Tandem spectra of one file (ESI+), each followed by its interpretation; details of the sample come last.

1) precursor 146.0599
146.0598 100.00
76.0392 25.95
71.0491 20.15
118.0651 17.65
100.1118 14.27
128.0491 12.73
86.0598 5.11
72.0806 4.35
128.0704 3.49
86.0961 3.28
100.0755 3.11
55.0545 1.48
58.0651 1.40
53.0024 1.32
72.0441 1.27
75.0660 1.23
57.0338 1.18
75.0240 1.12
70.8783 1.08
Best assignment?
The ion is C9H8NO+. Observed at 2.0 min.

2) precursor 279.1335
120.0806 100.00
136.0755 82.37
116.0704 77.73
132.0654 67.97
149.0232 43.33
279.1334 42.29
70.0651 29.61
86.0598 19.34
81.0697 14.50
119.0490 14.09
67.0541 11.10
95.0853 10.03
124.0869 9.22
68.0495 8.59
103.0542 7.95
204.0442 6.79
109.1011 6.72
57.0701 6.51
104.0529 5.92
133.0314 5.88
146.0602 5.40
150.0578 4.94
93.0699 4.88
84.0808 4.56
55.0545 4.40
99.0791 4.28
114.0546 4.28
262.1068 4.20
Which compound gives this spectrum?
[M+H]+ of C14H18N2O4; probably tyrosyl-proline, NC(Cc1ccc(O)cc1)C(=O)N1CCCC1C(=O)O or a near isomer. Confidence 0.72. Observed at 1.9 min.
Assigned peaks: m/z 55.0545 C4H7+ | m/z 57.0701 C4H9+ | m/z 67.0541 C5H7+ | m/z 68.0495 C4H6N+ | m/z 70.0651 C4H8N+ | m/z 81.0697 C6H9+ | m/z 84.0808 C5H10N+ | m/z 86.0598 C4H8NO+ | m/z 93.0699 C7H9+ | m/z 95.0853 C7H11+ | m/z 103.0542 C8H7+ | m/z 109.1011 C8H13+ | m/z 114.0546 C5H8NO2+ | m/z 116.0704 C5H10NO2+ | m/z 119.0490 C8H7O+ | m/z 120.0806 C8H10N+ | m/z 132.0654 C5H10NO3+ | m/z 136.0755 C8H10NO+ | m/z 146.0602 C9H8NO+ | m/z 149.0232 C8H5O3+ | m/z 262.1068 C14H16NO4+ (loss of NH3) | m/z 279.1334 C14H19N2O4+ precursor
Structure candidates for C14H18N2O4 [M+H]+, most likely first: 0.33 tyrosyl-proline, NC(Cc1ccc(O)cc1)C(=O)N1CCCC1C(=O)O | 0.12 NC(Cc1ccccc1)C(=O)N1CC(O)CC1C(=O)O | 0.55 none of these

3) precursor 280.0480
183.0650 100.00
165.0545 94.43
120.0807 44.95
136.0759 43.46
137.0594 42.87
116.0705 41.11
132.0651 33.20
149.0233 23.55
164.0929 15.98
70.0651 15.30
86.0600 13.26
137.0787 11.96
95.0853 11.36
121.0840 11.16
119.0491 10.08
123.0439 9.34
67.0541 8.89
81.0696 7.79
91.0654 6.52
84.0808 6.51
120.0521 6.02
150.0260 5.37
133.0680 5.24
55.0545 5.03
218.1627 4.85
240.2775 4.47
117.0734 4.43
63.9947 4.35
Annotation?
Fragments with one fitting formula: 136.0759 C8H10NO+, 132.0651 C5H10NO3+, 123.0439 C7H7O2+, 120.0807 C8H10N+, 116.0705 C5H10NO2+, 95.0853 C7H11+, 86.0600 C4H8NO+, 84.0808 C5H10N+, 81.0696 C6H9+, 70.0651 C4H8N+, 67.0541 C5H7+, 55.0545 C4H7+. Ranked ion formulas (unconfirmed): C9H14NO7S+ (76% of fragment height). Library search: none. Observed at 2.0 min.

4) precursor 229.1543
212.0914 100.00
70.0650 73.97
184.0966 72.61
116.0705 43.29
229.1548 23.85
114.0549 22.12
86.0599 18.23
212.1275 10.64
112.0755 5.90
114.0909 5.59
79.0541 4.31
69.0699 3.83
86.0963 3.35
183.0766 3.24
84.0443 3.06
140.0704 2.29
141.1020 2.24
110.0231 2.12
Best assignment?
Likely formula C11H20N2O3 ([M+H]+, ion C11H21N2O3+). Confidence 0.99. Observed at 1.9 min.
Assigned peaks: m/z 70.0650 C4H8N+ | m/z 79.0541 C6H7+ | m/z 86.0599 C4H8NO+ | m/z 112.0755 C6H10NO+ | m/z 114.0549 C5H8NO2+ | m/z 114.0909 C6H12NO+ | m/z 116.0705 C5H10NO2+ | m/z 184.0966 C9H14NO3+ (loss of C2H7N) | m/z 212.1275 C11H18NO3+ (loss of NH3) | m/z 229.1548 C11H21N2O3+ precursor
Structure candidates for C11H20N2O3 [M+H]+, most likely first: 0.10 1-(6-aminohexanoyl)pyrrolidine-2-carboxylic acid, NCCCCCC(=O)N1CCCC1C(=O)O (in silico) | 0.90 none of these

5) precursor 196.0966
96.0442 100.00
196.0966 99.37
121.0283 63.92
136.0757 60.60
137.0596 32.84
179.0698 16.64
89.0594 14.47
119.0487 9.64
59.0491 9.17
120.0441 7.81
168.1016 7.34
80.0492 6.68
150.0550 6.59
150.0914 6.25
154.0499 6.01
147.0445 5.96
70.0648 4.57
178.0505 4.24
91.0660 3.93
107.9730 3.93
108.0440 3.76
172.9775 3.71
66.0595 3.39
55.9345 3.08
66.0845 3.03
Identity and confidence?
[M+H]+ of C10H13NO3, probably Tyrosine methyl ester, COC(=O)C(N)Cc1ccc(O)cc1. Class: Carboxylic acids and derivatives. Confidence 0.82. Observed at 2.0 min.
Assigned peaks: m/z 59.0491 C3H7O+ | m/z 70.0648 C4H8N+ | m/z 80.0492 C5H6N+ | m/z 89.0594 C4H9O2+ | m/z 96.0442 C5H6NO+ | m/z 119.0487 C8H7O+ (loss of C2H7NO2) | m/z 120.0441 C7H6NO+ (loss of C3H8O2) | m/z 121.0283 C7H5O2+ (loss of C3H9NO) | m/z 136.0757 C8H10NO+ tyrosine immonium | m/z 137.0596 C8H9O2+ (loss of C2H5NO) | m/z 147.0445 C9H7O2+ (loss of CH7NO) | m/z 150.0550 C8H8NO2+ (loss of C2H6O) | m/z 150.0914 C9H12NO+ (loss of CH2O2) | m/z 154.0499 C7H8NO3+ (loss of C3H6) | m/z 168.1016 C9H14NO2+ (loss of CO) | m/z 179.0698 C10H11O3+ (loss of NH3) | m/z 196.0966 C10H14NO3+ precursor
Structure candidates for C10H13NO3 [M+H]+, most likely first: 0.82 Tyrosine methyl ester, COC(=O)C(N)Cc1ccc(O)cc1 | 0.18 none of these

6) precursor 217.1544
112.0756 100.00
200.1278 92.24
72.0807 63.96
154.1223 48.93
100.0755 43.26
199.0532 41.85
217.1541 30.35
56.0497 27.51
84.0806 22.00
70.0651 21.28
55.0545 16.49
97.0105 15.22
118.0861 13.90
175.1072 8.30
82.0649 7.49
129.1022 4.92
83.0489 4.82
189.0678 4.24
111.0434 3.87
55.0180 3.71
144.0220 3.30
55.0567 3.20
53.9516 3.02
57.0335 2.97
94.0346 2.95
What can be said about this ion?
Tentatively 2-(5-aminopentanoylamino)-3-methylbutanoic acid, CC(C)C(NC(=O)CCCCN)C(=O)O (C10H20N2O3, [M+H]+). Class: Carboxylic acids and derivatives. Confidence 0.58. Observed at 1.9 min.
Assigned peaks: m/z 55.0545 C4H7+ | m/z 56.0497 C3H6N+ | m/z 70.0651 C4H8N+ | m/z 72.0807 C4H10N+ | m/z 82.0649 C5H8N+ | m/z 83.0489 C5H7O+ | m/z 84.0806 C5H10N+ | m/z 100.0755 C5H10NO+ | m/z 112.0756 C6H10NO+ | m/z 118.0861 C5H12NO2+ (loss of C5H9NO) | m/z 129.1022 C6H13N2O+ (loss of C4H8O2) | m/z 154.1223 C9H16NO+ (loss of CH5NO2) | m/z 175.1072 C7H15N2O3+ (loss of C3H6) | m/z 200.1278 C10H18NO3+ (loss of NH3) | m/z 217.1541 C10H21N2O3+ precursor
Structure candidates for C10H20N2O3 [M+H]+, most likely first: 0.58 2-(5-aminopentanoylamino)-3-methylbutanoic acid, CC(C)C(NC(=O)CCCCN)C(=O)O | 0.05 2-(5-aminopentanoylamino)pentanoic acid, CCCC(NC(=O)CCCCN)C(=O)O | 0.37 none of these

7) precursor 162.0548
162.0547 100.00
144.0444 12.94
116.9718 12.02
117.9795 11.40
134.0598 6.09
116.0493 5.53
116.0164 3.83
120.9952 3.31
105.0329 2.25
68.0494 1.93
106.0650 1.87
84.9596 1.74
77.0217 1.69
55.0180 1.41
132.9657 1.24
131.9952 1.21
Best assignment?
Likely formula C9H7NO2 ([M+H]+, ion C9H8NO2+). Observed at 1.8 min.

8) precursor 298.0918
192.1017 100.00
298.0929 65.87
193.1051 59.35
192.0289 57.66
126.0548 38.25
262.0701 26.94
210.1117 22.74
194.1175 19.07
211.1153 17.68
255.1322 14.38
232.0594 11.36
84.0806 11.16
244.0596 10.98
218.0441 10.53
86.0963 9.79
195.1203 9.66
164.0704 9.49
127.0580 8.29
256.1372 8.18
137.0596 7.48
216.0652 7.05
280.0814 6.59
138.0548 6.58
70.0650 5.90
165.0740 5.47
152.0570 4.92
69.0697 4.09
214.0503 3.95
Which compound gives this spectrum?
Best ion formula, uncertain: C13H16NO7+. Confidence 0.80. Observed at 1.9 min.
Assigned peaks: m/z 69.0697 C5H9+ | m/z 70.0650 C4H8N+ | m/z 84.0806 C5H10N+ | m/z 86.0963 C5H12N+ | m/z 126.0548 C6H8NO2+ | m/z 137.0596 C8H9O2+ | m/z 138.0548 C7H8NO2+ | m/z 164.0704 C9H10NO2+ | m/z 192.0289 C9H6NO4+ | m/z 192.1017 C11H14NO2+ | m/z 210.1117 C11H16NO3+ (loss of C2O4) | m/z 216.0652 C12H10NO3+ (loss of CH6O4) | m/z 218.0441 C11H8NO4+ (loss of C2H8O3) | m/z 232.0594 C12H10NO4+ (loss of CH6O3) | m/z 244.0596 C13H10NO4+ (loss of 3 H2O) | m/z 262.0701 C13H12NO5+ (loss of 2 H2O) | m/z 280.0814 C13H14NO6+ (loss of H2O) | m/z 298.0929 C13H16NO7+ precursor

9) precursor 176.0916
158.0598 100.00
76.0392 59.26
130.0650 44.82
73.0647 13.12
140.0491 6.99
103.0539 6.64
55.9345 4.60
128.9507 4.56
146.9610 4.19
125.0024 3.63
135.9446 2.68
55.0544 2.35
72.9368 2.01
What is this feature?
Likely formula C7H13NO4 ([M+H]+, ion C7H14NO4+). Observed at 2.2 min.

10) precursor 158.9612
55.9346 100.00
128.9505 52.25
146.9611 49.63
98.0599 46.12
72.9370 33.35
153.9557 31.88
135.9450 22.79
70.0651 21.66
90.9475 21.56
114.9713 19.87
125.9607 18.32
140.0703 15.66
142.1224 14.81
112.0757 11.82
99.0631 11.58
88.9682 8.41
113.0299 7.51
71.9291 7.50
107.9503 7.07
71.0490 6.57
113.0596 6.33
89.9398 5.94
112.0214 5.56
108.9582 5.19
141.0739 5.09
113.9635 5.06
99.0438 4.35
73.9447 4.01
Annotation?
Likely iron adduct ion: FeC3H5NO3+. Confidence 0.97. Observed at 1.9 min.

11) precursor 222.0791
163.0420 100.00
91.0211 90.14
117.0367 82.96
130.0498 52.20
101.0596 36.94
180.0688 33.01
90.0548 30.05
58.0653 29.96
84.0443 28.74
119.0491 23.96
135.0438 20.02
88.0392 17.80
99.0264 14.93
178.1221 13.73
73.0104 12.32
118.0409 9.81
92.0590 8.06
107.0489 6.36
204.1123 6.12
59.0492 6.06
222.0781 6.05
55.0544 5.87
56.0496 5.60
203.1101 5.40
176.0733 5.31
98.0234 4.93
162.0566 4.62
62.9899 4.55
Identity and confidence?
[M+H]+ of C8H15NO4S, probably N-Acetyl-S- (3-hydroxypropyl)-cysteine, CC(=O)NC(CSCCCO)C(=O)O. Class: Carboxylic acids and derivatives. Confidence 0.74. Observed at 1.7 min.
Assigned peaks: m/z 55.0544 C4H7+ | m/z 56.0496 C3H6N+ | m/z 58.0653 C3H8N+ | m/z 59.0492 C3H7O+ | m/z 62.9899 CH3OS+ | m/z 73.0104 C3H5S+ | m/z 84.0443 C4H6NO+ | m/z 88.0392 C3H6NO2+ | m/z 90.0548 C3H8NO2+ | m/z 91.0211 C3H7OS+ | m/z 98.0234 C4H4NO2+ | m/z 99.0264 C5H7S+ | m/z 101.0596 C5H9O2+ | m/z 107.0489 C7H7O+ | m/z 117.0367 C5H9OS+ | m/z 119.0491 C8H7O+ | m/z 130.0498 C5H8NO3+ (piece *CC(NC(C)=O)C(=O)O) | m/z 135.0438 C8H7O2+ (loss of H9NO2S) | m/z 163.0420 C6H11O3S+ (piece *C(CSCCCO)C(=O)O) | m/z 176.0733 C7H14NO2S+ (loss of CH2O2) | m/z 180.0688 C6H14NO3S+ (loss of C2H2O) | m/z 222.0781 C8H16NO4S+ precursor
Structure candidates for C8H15NO4S [M+H]+, most likely first: 0.74 N-Acetyl-S- (3-hydroxypropyl)-cysteine, CC(=O)NC(CSCCCO)C(=O)O | 0.04 N-Acetyl-S-(2-hydroxypropyl)-cysteine, CC(=O)NC(CSCC(C)O)C(=O)O | 0.22 none of these

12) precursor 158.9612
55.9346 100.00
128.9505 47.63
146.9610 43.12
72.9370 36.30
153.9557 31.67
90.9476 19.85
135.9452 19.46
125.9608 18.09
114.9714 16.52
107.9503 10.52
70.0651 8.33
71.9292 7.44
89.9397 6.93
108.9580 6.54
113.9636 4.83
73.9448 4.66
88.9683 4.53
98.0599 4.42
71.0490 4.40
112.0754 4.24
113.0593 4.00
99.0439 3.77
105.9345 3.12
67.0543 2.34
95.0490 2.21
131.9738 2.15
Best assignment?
Likely inorganic or metal-containing ion. Confidence 0.80. Observed at 2.3 min.

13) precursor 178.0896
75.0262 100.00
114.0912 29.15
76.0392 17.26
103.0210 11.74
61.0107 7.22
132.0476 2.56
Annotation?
Best ion formula, uncertain: C7H16NO2S+. Confidence 0.79. Observed at 1.8 min.
Assigned peaks: m/z 61.0107 C2H5S+ | m/z 75.0262 C3H7S+ | m/z 76.0392 C2H6NO2+ | m/z 103.0210 C4H7OS+ (loss of C3H9NO) | m/z 114.0912 C6H12NO+ (loss of CH4OS)

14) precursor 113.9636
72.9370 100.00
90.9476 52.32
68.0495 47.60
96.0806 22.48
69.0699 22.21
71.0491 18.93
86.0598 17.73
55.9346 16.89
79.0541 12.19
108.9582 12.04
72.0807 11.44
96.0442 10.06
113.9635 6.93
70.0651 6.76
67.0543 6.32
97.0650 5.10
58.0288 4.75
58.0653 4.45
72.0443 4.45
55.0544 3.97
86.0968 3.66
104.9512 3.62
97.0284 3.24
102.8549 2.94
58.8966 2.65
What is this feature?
Likely iron adduct ion: FeC2H4NO+. Confidence 0.97. Observed at 1.9 min.

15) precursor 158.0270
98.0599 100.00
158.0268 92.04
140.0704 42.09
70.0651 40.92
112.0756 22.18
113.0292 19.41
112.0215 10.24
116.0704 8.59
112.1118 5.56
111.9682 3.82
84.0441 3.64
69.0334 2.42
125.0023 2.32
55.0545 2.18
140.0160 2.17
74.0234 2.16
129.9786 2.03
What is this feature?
Best ion formula, uncertain: C6H8NO2S+. Confidence 0.66. Observed at 1.7 min.
Assigned peaks: m/z 70.0651 C4H8N+ (loss of C2O2S) | m/z 98.0599 C5H8NO+ (loss of COS) | m/z 112.0215 C5H6NS+ (loss of CH2O2) | m/z 158.0268 C6H8NO2S+ precursor
Structure candidates for C6H7NO2S [M+H]+, most likely first: 0.21 Cc1ncsc1CC(=O)O | 0.79 none of these

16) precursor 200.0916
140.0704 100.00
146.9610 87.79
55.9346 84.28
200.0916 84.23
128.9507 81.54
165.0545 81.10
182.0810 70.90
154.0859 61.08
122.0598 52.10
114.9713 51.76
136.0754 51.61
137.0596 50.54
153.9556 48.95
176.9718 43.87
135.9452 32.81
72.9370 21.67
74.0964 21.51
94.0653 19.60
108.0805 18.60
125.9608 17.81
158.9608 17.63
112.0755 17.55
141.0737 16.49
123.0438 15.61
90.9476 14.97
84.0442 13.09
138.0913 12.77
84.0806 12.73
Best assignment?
The ion is C9H14NO4+. A better scan would help confirm this. Confidence 0.97. Observed at 1.7 min.
Assigned peaks: m/z 84.0442 C4H6NO+ | m/z 84.0806 C5H10N+ | m/z 94.0653 C6H8N+ | m/z 108.0805 C7H10N+ (loss of C2H4O4) | m/z 112.0755 C6H10NO+ (loss of C3H4O3) | m/z 122.0598 C7H8NO+ (loss of C2H6O3) | m/z 123.0438 C7H7O2+ (loss of C2H7NO2) | m/z 136.0754 C8H10NO+ (loss of CH2O2 + H2O) | m/z 137.0596 C8H9O2+ (loss of CH5NO2) | m/z 138.0913 C8H12NO+ (loss of CH2O3) | m/z 140.0704 C7H10NO2+ (loss of C2H4O2) | m/z 154.0859 C8H12NO2+ (loss of CH2O2) | m/z 165.0545 C9H9O3+ (loss of H2O + NH3) | m/z 182.0810 C9H12NO3+ (loss of H2O) | m/z 200.0916 C9H14NO4+ precursor

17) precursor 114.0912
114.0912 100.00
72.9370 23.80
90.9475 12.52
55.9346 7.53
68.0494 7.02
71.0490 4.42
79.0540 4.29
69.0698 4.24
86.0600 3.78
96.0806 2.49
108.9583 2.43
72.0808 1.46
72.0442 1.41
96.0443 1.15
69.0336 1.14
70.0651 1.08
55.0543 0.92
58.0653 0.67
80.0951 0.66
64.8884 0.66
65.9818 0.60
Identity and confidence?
Likely formula C6H11NO ([M+H]+, ion C6H12NO+). Observed at 2.1 min.

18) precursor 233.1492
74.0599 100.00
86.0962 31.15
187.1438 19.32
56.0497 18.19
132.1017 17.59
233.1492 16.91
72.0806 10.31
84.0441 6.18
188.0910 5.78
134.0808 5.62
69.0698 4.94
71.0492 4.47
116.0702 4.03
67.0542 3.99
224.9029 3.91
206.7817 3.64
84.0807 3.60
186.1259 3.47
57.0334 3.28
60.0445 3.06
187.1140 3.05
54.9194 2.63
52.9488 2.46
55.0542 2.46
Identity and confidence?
Likely formula C10H20N2O4 ([M+H]+, ion C10H21N2O4+). Class: Carboxylic acids and derivatives. Confidence 0.96. Observed at 1.8 min.
Assigned peaks: m/z 56.0497 C3H6N+ | m/z 69.0698 C5H9+ | m/z 71.0492 C4H7O+ | m/z 72.0806 C4H10N+ | m/z 74.0599 C3H8NO+ | m/z 84.0441 C4H6NO+ | m/z 86.0962 C5H12N+ | m/z 116.0702 C5H10NO2+ | m/z 132.1017 C6H14NO2+ | m/z 134.0808 C5H12NO3+ (loss of C5H9NO) | m/z 187.1438 C9H19N2O2+ (loss of CH2O2) | m/z 188.0910 C8H14NO4+ (loss of C2H7N) | m/z 233.1492 C10H21N2O4+ precursor
Structure candidates for C10H20N2O4 [M+H]+, most likely first: 0.30 Threonylleucine, CC(C)CC(NC(=O)C(N)C(C)O)C(=O)O | 0.10 Thr-Ile, CCC(C)C(NC(=O)C(N)C(C)O)C(=O)O | 0.60 none of these

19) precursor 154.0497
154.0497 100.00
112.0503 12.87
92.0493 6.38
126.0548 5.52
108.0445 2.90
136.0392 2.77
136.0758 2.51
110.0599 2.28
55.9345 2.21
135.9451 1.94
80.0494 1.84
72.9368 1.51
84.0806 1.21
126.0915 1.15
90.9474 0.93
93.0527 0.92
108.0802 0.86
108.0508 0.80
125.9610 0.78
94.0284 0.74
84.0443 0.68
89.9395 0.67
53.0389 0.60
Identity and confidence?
The ion is C7H8NO3+. Confidence 1.00. Observed at 1.6 min.
Assigned peaks: m/z 53.0389 C4H5+ | m/z 80.0494 C5H6N+ (loss of C2H2O3) | m/z 84.0443 C4H6NO+ (loss of C3H2O2) | m/z 92.0493 C6H6N+ (loss of CH2O3) | m/z 94.0284 C5H4NO+ (loss of C2H4O2) | m/z 108.0445 C6H6NO+ (loss of CH2O2) | m/z 110.0599 C6H8NO+ (loss of CO2) | m/z 126.0548 C6H8NO2+ (loss of CO) | m/z 136.0392 C7H6NO2+ (loss of H2O) | m/z 154.0497 C7H8NO3+ precursor

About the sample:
Organism or sample type: Mus musculus
MS platform: Q Exactive
Study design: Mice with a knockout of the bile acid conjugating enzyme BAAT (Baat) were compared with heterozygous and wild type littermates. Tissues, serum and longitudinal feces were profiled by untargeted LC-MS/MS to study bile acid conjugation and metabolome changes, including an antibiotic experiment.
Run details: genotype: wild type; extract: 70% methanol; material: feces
Title: BAAT knockout mouse metabolome
Keywords: Mouse, bile acid, BAAT
Repository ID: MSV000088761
